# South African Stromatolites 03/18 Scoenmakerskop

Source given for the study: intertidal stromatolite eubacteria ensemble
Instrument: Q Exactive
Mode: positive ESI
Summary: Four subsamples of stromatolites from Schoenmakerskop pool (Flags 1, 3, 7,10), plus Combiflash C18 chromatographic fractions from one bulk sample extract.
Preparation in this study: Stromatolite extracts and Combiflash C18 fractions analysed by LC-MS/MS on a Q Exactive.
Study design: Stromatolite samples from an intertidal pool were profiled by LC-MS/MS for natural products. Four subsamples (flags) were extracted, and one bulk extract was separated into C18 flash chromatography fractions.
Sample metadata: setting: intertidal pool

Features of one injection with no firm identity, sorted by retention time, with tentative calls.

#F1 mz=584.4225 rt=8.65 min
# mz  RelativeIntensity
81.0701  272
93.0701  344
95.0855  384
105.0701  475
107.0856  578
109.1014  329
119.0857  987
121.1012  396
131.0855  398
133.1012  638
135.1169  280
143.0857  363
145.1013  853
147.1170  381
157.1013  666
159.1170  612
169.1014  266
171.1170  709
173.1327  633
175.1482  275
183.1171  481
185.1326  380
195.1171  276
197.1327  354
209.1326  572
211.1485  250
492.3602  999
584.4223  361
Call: Fragments with one fitting formula: 173.1327 C13H17+, 171.1170 C13H15+, 169.1014 C13H13+, 159.1170 C12H15+, 157.1013 C12H13+, 147.1170 C11H15+, 145.1013 C11H13+, 143.0857 C11H11+, 135.1169 C10H15+, 133.1012 C10H13+, 131.0855 C10H11+, 121.1012 C9H13+, 119.0857 C9H11+, 109.1014 C8H13+, 107.0856 C8H11+, 105.0701 C8H9+, 95.0855 C7H11+, 93.0701 C7H9+, 81.0701 C6H9+.

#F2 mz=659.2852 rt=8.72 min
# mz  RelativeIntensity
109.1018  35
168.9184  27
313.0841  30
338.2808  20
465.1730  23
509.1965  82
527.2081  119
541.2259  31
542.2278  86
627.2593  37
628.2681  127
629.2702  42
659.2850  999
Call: Ion formula probably C37H40N4NaO6+. Confidence 0.72.
Candidates for C37H40N4O6 [M+Na]+, with the chance of each: C=CC1=C(C)C2=CC3=NC(=C(CC(=O)OC)C4=NC(=CC5=NC(=CC1=N2)C(C)=C5CC)C(C)=C4C(=O)OC)C(CCC(=O)OC)C3C 0.19 | C=Cc1c2[nH]c(c1C)C=C1NC(=C3c4[nH]c(c(C)c4C(=O)C3C(=O)OC)C=c3[nH]c(c(C=O)c3CC)=C2)C(CCC(=O)OCC)C1C 0.19 | not listed 0.62
Annotated peaks: m/z 109.1018 C8H13+ | m/z 313.0841 C19H14NaO3+ | m/z 627.2593 C36H36N4NaO5+ | m/z 628.2681 C36H37N4NaO5+• | m/z 659.2850 precursor

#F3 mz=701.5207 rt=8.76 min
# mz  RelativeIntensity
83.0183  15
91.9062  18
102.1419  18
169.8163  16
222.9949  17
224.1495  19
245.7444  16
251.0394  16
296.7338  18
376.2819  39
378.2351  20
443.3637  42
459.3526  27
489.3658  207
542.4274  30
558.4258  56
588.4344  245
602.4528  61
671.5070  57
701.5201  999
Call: Ion formula probably C38H70N4NaO6+. Confidence 0.78.
Annotated peaks: m/z 224.1495 C9H22NO5+ | m/z 251.0394 C7H8N4NaO5+ | m/z 443.3637 C28H47N2O2+ | m/z 459.3526 C21H48N4NaO5+ | m/z 588.4344 C32H59N3NaO5+ | m/z 671.5070 C37H68N4NaO5+ | m/z 701.5201 precursor

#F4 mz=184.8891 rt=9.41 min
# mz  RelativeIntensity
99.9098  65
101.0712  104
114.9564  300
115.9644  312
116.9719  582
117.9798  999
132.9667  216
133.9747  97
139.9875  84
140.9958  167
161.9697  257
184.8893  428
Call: Reads as inorganic or metal-containing ion. Confidence 0.80.

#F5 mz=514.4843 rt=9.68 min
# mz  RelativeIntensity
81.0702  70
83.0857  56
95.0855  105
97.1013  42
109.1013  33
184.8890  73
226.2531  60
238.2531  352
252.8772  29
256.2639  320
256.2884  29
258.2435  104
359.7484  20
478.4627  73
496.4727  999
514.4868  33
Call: A weak lead: Cer 31:0;O3, C31H63NO4, [M+H]+. Confidence 0.57.
Annotated peaks: m/z 81.0702 C6H9+ | m/z 83.0857 C6H11+ | m/z 95.0855 C7H11+ | m/z 97.1013 C7H13+ | m/z 226.2531 C15H32N+ | m/z 238.2531 C16H32N+ | m/z 256.2639 C16H34NO+ | m/z 258.2435 C15H32NO2+ | m/z 478.4627 C31H60NO2+ | m/z 496.4727 C31H62NO3+ | m/z 514.4868 precursor

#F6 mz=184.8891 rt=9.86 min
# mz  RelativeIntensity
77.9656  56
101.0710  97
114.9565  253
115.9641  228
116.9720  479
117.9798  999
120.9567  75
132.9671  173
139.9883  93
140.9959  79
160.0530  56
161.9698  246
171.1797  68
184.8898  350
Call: Reads as inorganic or metal-containing ion. Confidence 0.80.

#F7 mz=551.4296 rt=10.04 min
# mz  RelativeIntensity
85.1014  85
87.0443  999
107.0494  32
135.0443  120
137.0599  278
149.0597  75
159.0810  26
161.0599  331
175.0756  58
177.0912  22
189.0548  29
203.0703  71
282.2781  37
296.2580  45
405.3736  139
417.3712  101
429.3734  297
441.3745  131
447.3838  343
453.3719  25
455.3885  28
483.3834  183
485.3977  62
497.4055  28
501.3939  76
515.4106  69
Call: Fragments with one fitting formula: 137.0599 C8H9O2+, 87.0443 C4H7O2+, 85.1014 C6H13+.

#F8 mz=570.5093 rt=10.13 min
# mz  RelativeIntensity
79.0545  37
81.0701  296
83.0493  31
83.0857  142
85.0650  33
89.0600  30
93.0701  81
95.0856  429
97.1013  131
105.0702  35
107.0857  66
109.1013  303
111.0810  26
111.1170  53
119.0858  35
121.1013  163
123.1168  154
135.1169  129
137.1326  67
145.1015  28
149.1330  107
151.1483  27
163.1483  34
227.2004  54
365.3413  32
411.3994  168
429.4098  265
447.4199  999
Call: Fragments with one fitting formula: 149.1330 C11H17+, 137.1326 C10H17+, 135.1169 C10H15+, 123.1168 C9H15+, 121.1013 C9H13+, 111.1170 C8H15+, 109.1013 C8H13+, 107.0857 C8H11+, 97.1013 C7H13+, 95.0856 C7H11+, 93.0701 C7H9+, 83.0857 C6H11+, 81.0701 C6H9+. Formula candidates: C34H68NO5+ (75% of fragment height).

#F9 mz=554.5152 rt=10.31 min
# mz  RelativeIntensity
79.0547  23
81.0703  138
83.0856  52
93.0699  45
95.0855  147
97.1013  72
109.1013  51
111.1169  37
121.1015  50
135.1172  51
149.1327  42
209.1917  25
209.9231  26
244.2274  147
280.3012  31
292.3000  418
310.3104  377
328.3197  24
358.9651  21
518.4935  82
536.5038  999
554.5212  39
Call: A weak lead: Cer 34:1;O3, C34H67NO4, [M+H]+. Confidence 0.69.
Annotated peaks: m/z 81.0703 C6H9+ | m/z 83.0856 C6H11+ | m/z 93.0699 C7H9+ | m/z 95.0855 C7H11+ | m/z 97.1013 C7H13+ | m/z 109.1013 C8H13+ | m/z 121.1015 C9H13+ | m/z 135.1172 C10H15+ | m/z 149.1327 C11H17+ | m/z 244.2274 C14H30NO2+ | m/z 292.3000 C20H38N+ | m/z 310.3104 C20H40NO+ | m/z 518.4935 C34H64NO2+ | m/z 536.5038 C34H66NO3+ | m/z 554.5212 precursor

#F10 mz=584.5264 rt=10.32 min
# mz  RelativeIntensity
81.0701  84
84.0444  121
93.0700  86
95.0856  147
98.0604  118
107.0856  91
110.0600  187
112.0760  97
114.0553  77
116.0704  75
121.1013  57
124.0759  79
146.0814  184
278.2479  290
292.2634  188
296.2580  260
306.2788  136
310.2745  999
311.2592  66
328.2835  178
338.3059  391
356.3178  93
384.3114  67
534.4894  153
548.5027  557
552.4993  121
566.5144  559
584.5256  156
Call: Likely the lipid Cer 35:1;O4 (C35H69NO5, [M+H]+). Confidence 0.82.
Annotated peaks: m/z 81.0701 C6H9+ | m/z 84.0444 C4H6NO+ | m/z 93.0700 C7H9+ | m/z 95.0856 C7H11+ | m/z 98.0604 C5H8NO+ | m/z 107.0856 C8H11+ | m/z 110.0600 C6H8NO+ | m/z 112.0760 C6H10NO+ | m/z 114.0553 C5H8NO2+ | m/z 116.0704 C5H10NO2+ | m/z 121.1013 C9H13+ | m/z 124.0759 C7H10NO+ | m/z 146.0814 C6H12NO3+ | m/z 278.2479 C18H32NO+ | m/z 292.2634 C19H34NO+ | m/z 296.2580 C18H34NO2+ | m/z 306.2788 C20H36NO+ | m/z 310.2745 C19H36NO2+ | m/z 311.2592 C19H35O3+ | m/z 338.3059 C21H40NO2+ | m/z 384.3114 C22H42NO4+ | m/z 534.4894 C34H64NO3+ | m/z 548.5027 C35H66NO3+ | m/z 552.4993 C34H66NO4+ | m/z 566.5144 C35H68NO4+ | m/z 584.5256 precursor

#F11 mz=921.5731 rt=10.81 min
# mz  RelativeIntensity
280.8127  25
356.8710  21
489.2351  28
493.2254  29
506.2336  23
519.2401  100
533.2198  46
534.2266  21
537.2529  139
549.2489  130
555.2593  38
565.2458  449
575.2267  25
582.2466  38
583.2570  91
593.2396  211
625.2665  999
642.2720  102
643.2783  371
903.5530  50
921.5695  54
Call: Ion formula probably C55H77N4O8+. Confidence 0.57.
Annotated peaks: m/z 533.2198 C32H29N4O4+ | m/z 537.2529 C34H35NO5+• | m/z 565.2458 C33H33N4O5+ | m/z 583.2570 C33H35N4O6+ | m/z 593.2396 C34H33N4O6+ | m/z 625.2665 C35H37N4O7+ | m/z 643.2783 C35H39N4O8+ | m/z 921.5695 precursor

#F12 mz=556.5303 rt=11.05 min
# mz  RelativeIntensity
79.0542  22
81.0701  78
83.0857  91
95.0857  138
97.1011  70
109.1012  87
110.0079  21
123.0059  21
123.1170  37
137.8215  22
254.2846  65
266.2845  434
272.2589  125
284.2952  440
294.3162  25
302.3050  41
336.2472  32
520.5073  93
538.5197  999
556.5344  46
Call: A weak lead: Cer 34:0;O3, C34H69NO4, [M+H]+. Confidence 0.70.
Annotated peaks: m/z 81.0701 C6H9+ | m/z 83.0857 C6H11+ | m/z 95.0857 C7H11+ | m/z 97.1011 C7H13+ | m/z 109.1012 C8H13+ | m/z 254.2846 C17H36N+ | m/z 266.2845 C18H36N+ | m/z 272.2589 C16H34NO2+ | m/z 284.2952 C18H38NO+ | m/z 302.3050 C18H40NO2+ | m/z 538.5197 C34H68NO3+ | m/z 556.5344 precursor

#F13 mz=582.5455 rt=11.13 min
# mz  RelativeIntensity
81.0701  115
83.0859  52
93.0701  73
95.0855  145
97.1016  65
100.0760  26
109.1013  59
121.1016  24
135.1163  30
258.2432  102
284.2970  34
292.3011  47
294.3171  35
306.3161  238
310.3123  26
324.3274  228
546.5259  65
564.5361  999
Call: Ion C36H72NO4+, likely [M+H]+ of C36H71NO4; structure open. Confidence 0.89.
Annotated peaks: m/z 81.0701 C6H9+ | m/z 83.0859 C6H11+ | m/z 93.0701 C7H9+ | m/z 95.0855 C7H11+ | m/z 97.1016 C7H13+ | m/z 109.1013 C8H13+ | m/z 258.2432 C15H32NO2+ | m/z 292.3011 C20H38N+ | m/z 306.3161 C21H40N+ | m/z 324.3274 C21H42NO+ | m/z 546.5259 C36H68NO2+ | m/z 564.5361 C36H70NO3+

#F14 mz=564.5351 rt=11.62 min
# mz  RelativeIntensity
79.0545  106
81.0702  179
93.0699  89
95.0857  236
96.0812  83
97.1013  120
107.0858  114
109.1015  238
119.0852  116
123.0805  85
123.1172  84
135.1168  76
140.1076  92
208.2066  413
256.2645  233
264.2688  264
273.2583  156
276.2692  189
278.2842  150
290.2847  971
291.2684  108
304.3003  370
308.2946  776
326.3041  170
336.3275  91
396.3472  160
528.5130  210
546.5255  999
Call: Ion C36H70NO3+, likely [M+H]+ of C36H69NO3; structure open. Confidence 0.87.
Annotated peaks: m/z 79.0545 C6H7+ | m/z 81.0702 C6H9+ | m/z 93.0699 C7H9+ | m/z 95.0857 C7H11+ | m/z 96.0812 C6H10N+ | m/z 97.1013 C7H13+ | m/z 107.0858 C8H11+ | m/z 109.1015 C8H13+ | m/z 119.0852 C9H11+ | m/z 123.0805 C8H11O+ | m/z 123.1172 C9H15+ | m/z 135.1168 C10H15+ | m/z 140.1076 C8H14NO+ | m/z 208.2066 C14H26N+ | m/z 256.2645 C16H34NO+ | m/z 264.2688 C18H34N+ | m/z 273.2583 C20H33+ | m/z 276.2692 C19H34N+ | m/z 278.2842 C19H36N+ | m/z 290.2847 C20H36N+ | m/z 291.2684 C20H35O+ | m/z 304.3003 C21H38N+ | m/z 308.2946 C20H38NO+ | m/z 336.3275 C22H42NO+ | m/z 396.3472 C24H46NO3+ | m/z 528.5130 C36H66NO+ | m/z 546.5255 C36H68NO2+

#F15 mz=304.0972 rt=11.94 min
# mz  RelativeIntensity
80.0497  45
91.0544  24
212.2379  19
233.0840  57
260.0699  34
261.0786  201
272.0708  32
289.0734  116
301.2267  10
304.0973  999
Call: Ion C19H14NO3+, likely [M+H]+ of C19H13NO3; structure open. Confidence 0.88.
Candidates for C19H13NO3 [M+H]+, with the chance of each: 8-(1H-indol-3-yl)-2-methoxynaphthalene-1,4-dione, COC1=CC(=O)c2cccc(-c3c[nH]c4ccccc34)c2C1=O 0.30 | not listed 0.70
Annotated peaks: m/z 80.0497 C5H6N+ | m/z 91.0544 C7H7+ | m/z 233.0840 C16H11NO+• | m/z 260.0699 C17H10NO2+ | m/z 261.0786 C17H11NO2+• | m/z 272.0708 C18H10NO2+ | m/z 289.0734 C18H11NO3+• | m/z 304.0973 precursor
